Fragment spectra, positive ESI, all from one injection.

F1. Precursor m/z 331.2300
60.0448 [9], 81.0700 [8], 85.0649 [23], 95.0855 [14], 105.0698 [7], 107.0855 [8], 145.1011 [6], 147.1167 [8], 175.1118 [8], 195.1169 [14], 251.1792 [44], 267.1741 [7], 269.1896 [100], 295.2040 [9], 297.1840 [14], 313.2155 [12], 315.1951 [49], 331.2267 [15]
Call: Low-mass fragments fit 107.0855 C8H11+, 105.0698 C8H9+, 95.0855 C7H11+, 85.0649 C5H9O+, 81.0700 C6H9+, 60.0448 C2H6NO+. Retention 3.8 min.

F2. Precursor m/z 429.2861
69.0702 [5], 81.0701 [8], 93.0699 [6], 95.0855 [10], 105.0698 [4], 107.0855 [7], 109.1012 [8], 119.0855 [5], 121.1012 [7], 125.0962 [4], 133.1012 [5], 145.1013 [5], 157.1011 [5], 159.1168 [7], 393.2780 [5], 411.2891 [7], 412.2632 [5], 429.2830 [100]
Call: Candidate ion formulas, none certain: C24H37N4O3+, score 0.79; C23H41O7+, score 0.14. Top candidate: [M+H]+ of C24H36N4O3. Assuming C24H37N4O3+: main product ions: 159.1168 C12H15+, 157.1011 C12H13+, 145.1013 C11H13+, 133.1012 C10H13+, 125.0962 C8H13O+, 119.0855 C9H11+, 109.1012 C8H13+, 107.0855 C8H11+, 105.0698 C8H9+, 95.0855 C7H11+, 93.0699 C7H9+, 81.0701 C6H9+, 69.0702 C5H9+. Retention 3.8 min.

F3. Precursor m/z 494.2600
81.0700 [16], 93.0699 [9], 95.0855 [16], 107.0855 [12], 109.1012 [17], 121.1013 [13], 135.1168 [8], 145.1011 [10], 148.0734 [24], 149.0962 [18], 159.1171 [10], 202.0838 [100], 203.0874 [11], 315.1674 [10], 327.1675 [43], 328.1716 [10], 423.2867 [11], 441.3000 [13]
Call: Candidate ion formulas, none certain: C22H40NO11+, score 0.62. Assuming C22H40NO11+: peaks explained: 159.1171 C12H15+, 149.0962 C10H13O+, 145.1011 C11H13+, 135.1168 C10H15+, 109.1012 C8H13+, 107.0855 C8H11+, 95.0855 C7H11+, 93.0699 C7H9+, 81.0700 C6H9+. Retention 3.9 min.

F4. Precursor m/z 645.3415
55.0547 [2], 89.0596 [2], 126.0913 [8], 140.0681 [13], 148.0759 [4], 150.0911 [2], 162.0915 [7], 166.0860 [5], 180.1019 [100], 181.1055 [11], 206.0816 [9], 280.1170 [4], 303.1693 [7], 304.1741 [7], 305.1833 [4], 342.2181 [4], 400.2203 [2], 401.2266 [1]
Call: Best ion formula, uncertain: C40H45N4O4+. Likely class: Strychnos alkaloids. Retention 4.0 min.
Peaks: m/z 126.0913 C7H12NO+; m/z 162.0915 C10H12NO+; m/z 166.0860 C9H12NO2+; m/z 180.1019 C10H14NO2+; m/z 206.0816 C11H12NO3+; m/z 303.1693 C17H23N2O3+

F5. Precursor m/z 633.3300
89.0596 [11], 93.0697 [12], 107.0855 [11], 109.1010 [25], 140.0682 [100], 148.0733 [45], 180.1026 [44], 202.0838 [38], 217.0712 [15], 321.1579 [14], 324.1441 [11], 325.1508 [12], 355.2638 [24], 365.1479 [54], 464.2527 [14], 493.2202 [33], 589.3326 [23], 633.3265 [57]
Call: Low-mass fragments fit 109.1010 C8H13+, 107.0855 C8H11+, 93.0697 C7H9+, 89.0596 C4H9O2+. Retention 4.1 min.

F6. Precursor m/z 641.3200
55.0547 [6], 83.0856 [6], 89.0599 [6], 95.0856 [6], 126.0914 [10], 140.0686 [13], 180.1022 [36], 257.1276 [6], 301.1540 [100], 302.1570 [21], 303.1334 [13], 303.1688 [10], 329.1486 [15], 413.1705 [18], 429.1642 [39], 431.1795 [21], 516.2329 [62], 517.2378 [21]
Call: Low-mass fragments fit 95.0856 C7H11+, 89.0599 C4H9O2+, 83.0856 C6H11+, 55.0547 C4H7+. Retention 4.3 min.

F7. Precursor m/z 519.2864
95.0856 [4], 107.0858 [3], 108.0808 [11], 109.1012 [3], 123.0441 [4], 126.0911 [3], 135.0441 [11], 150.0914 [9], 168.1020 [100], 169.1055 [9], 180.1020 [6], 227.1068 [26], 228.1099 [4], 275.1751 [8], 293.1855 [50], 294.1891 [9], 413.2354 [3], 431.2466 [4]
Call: Low-mass fragments fit 150.0914 C9H12NO+, 108.0808 C7H10N+. Retention 4.5 min.

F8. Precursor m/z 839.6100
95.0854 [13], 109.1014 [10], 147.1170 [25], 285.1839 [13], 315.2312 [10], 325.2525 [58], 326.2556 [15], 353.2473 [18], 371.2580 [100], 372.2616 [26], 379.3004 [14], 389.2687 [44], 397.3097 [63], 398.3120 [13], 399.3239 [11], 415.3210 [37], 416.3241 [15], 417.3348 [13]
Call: Low-mass fragments fit 147.1170 C11H15+, 109.1014 C8H13+, 95.0854 C7H11+. Retention 4.8 min.

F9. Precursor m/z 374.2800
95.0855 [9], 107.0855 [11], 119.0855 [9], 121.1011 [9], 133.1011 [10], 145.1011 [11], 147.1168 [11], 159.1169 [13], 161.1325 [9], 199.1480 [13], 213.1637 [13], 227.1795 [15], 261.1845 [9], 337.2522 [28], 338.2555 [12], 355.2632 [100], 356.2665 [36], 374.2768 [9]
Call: Best ion formula, uncertain: C22H36N3O2+. A better scan would help confirm this. Retention 4.8 min.
Peaks: m/z 95.0855 C7H11+; m/z 107.0855 C8H11+; m/z 119.0855 C9H11+; m/z 133.1011 C10H13+; m/z 145.1011 C11H13+; m/z 147.1168 C11H15+; m/z 159.1169 C12H15+; m/z 161.1325 C12H17+; m/z 199.1480 C15H19+; m/z 213.1637 C16H21+; m/z 227.1795 C17H23+; m/z 261.1845 C17H25O2+; m/z 337.2522 C22H31N3+•; m/z 355.2632 C22H33N3O+•; m/z 374.2768 precursor

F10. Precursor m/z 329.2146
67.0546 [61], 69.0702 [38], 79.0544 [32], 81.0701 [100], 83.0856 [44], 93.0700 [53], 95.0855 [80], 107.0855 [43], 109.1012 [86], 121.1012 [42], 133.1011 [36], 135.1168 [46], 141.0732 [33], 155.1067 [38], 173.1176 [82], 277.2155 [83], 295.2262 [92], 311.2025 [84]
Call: Candidate ion formulas, none certain: C18H33O3S+, score 0.69. Assuming C18H33O3S+: peaks explained: 311.2025 C18H31O2S+, 295.2262 C18H31O3+, 277.2155 C18H29O2+, 173.1176 C9H17O3+, 155.1067 C9H15O2+, 141.0732 C8H13S+, 135.1168 C10H15+, 133.1011 C10H13+, 109.1012 C8H13+, 107.0855 C8H11+, 95.0855 C7H11+, 93.0700 C7H9+, 83.0856 C6H11+, 81.0701 C6H9+, 79.0544 C6H7+, 69.0702 C5H9+, 67.0546 C5H7+. Losses from the precursor: H2S to 295.2262. Retention 4.9 min.

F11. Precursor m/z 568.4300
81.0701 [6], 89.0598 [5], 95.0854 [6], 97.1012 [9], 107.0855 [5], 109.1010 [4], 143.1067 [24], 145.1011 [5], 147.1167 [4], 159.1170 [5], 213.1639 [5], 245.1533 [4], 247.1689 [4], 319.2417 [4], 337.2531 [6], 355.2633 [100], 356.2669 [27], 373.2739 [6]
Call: Low-mass fragments fit 143.1067 C8H15O2+, 97.1012 C7H13+, 95.0854 C7H11+, 89.0598 C4H9O2+, 81.0701 C6H9+. Retention 5.1 min.

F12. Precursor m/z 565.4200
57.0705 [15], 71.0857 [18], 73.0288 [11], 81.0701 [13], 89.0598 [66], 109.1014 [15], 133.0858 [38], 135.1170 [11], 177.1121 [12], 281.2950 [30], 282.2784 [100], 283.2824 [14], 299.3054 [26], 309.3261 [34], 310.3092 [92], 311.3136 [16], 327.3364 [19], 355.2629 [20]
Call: Low-mass fragments fit 135.1170 C10H15+, 109.1014 C8H13+, 89.0598 C4H9O2+, 81.0701 C6H9+, 73.0288 C3H5O2+, 71.0857 C5H11+, 57.0705 C4H9+. Often a marker: 89.0598 (polyethylene glycol unit); isomers are possible. Retention 5.6 min.

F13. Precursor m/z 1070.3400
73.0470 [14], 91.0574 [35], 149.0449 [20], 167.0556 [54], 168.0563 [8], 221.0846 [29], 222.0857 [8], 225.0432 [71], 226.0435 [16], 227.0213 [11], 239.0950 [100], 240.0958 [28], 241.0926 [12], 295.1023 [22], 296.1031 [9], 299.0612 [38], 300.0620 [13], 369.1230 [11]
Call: Likely siloxane background ion. Retention 5.8 min.

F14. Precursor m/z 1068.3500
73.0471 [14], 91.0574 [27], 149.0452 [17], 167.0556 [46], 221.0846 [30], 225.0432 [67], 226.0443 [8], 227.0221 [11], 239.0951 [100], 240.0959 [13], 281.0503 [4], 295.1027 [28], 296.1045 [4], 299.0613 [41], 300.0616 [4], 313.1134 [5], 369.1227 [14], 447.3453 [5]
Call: Likely siloxane background ion. Retention 5.8 min.

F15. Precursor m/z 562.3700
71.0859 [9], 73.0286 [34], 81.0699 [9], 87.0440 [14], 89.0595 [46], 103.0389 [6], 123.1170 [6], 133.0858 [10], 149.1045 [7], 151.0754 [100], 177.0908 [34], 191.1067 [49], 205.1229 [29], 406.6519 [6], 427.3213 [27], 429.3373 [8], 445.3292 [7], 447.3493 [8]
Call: Low-mass fragments fit 123.1170 C9H15+, 103.0389 C4H7O3+, 89.0595 C4H9O2+, 87.0440 C4H7O2+, 81.0699 C6H9+, 73.0286 C3H5O2+, 71.0859 C5H11+. Often a marker: 89.0595 (polyethylene glycol unit); isomers are possible. Retention 5.9 min.

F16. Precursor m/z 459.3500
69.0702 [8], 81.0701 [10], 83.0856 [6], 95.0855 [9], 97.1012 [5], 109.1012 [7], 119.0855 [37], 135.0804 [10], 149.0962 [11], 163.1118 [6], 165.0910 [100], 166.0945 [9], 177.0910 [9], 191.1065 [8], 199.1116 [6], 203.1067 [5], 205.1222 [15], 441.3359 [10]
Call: Ion C29H47O4+, likely [M+H]+ of C29H46O4; structure open. Likely class: Prenol lipids. Retention 6.0 min.
Structure candidates for C29H46O4 [M+H]+, most likely first: CC(=CCCC(C)CCCC(C)CCCC1(C)CCc2c(C)c(O)c(C)c(C)c2O1)C(=O)O (in silico): 0.13; Cc1c(C)c2c(c(C=O)c1O)CCC(C)(C(=O)CCC(C)CCCC(C)CCCC(C)C)O2: 0.04; not listed: 0.83
Peaks: m/z 69.0702 C5H9+; m/z 81.0701 C6H9+; m/z 83.0856 C6H11+; m/z 95.0855 C7H11+; m/z 97.1012 C7H13+; m/z 109.1012 C8H13+; m/z 119.0855 C9H11+; m/z 135.0804 C9H11O+; m/z 149.0962 C10H13O+; m/z 163.1118 C11H15O+; m/z 165.0910 C10H13O2+; m/z 177.0910 C11H13O2+; m/z 191.1065 C12H15O2+; m/z 199.1116 C14H15O+; m/z 203.1067 C13H15O2+; m/z 205.1222 C13H17O2+; m/z 441.3359 C29H45O3+ (loss of H2O)

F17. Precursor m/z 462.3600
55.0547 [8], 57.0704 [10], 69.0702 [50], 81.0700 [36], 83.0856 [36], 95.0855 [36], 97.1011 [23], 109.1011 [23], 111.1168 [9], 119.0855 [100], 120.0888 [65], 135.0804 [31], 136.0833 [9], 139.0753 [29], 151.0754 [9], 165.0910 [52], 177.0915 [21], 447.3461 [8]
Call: Low-mass fragments fit 119.0855 C9H11+, 111.1168 C8H15+, 109.1011 C8H13+, 97.1011 C7H13+, 95.0855 C7H11+, 83.0856 C6H11+, 81.0700 C6H9+, 69.0702 C5H9+, 57.0704 C4H9+, 55.0547 C4H7+. Retention 6.3 min.

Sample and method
Organism or sample type: Rattus norvegicus
MS platform: Q Exactive
Preparation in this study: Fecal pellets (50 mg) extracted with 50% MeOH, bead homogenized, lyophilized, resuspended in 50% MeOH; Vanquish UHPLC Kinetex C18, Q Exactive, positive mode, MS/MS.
Sample metadata: material: feces
Title: ONR RatStudy
